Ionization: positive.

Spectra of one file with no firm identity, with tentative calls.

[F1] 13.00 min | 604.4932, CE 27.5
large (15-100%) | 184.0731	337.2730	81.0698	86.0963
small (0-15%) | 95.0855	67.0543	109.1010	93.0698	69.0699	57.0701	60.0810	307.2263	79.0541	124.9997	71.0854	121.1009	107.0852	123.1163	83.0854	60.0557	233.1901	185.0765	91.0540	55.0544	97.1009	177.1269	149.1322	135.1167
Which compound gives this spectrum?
Fragments with one fitting formula: 109.1010 C8H13+, 95.0855 C7H11+, 93.0698 C7H9+, 86.0963 C5H12N+, 81.0698 C6H9+, 69.0699 C5H9+, 67.0543 C5H7+, 60.0810 C3H10N+, 57.0701 C4H9+. No formula scored well. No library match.

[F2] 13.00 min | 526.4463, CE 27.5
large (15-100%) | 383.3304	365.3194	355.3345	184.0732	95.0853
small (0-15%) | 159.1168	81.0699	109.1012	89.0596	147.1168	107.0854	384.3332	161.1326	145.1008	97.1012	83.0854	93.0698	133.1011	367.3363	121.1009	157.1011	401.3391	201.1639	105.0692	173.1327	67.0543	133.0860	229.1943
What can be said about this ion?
Fragments with one fitting formula: 173.1327 C13H17+, 161.1326 C12H17+, 159.1168 C12H15+, 157.1011 C12H13+, 147.1168 C11H15+, 145.1008 C11H13+, 133.1011 C10H13+, 133.0860 C6H13O3+, 109.1012 C8H13+, 107.0854 C8H11+, 97.1012 C7H13+, 95.0853 C7H11+, 93.0698 C7H9+, 89.0596 C4H9O2+, 83.0854 C6H11+, 81.0699 C6H9+, 67.0543 C5H7+. Candidate ion formulas, none certain: C31H60NO5+ (score 0.21, explains 63%). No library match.

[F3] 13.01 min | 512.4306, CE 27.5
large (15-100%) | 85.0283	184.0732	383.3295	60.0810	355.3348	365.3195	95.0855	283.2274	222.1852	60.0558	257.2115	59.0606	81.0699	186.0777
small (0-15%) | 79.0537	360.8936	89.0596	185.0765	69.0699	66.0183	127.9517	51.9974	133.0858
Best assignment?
Fragments with one fitting formula: 133.0858 C6H13O3+, 95.0855 C7H11+, 89.0596 C4H9O2+, 85.0283 C4H5O2+, 81.0699 C6H9+, 79.0537 C6H7+, 69.0699 C5H9+, 60.0810 C3H10N+, 59.0606 C2H7N2+. No formula scored well. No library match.
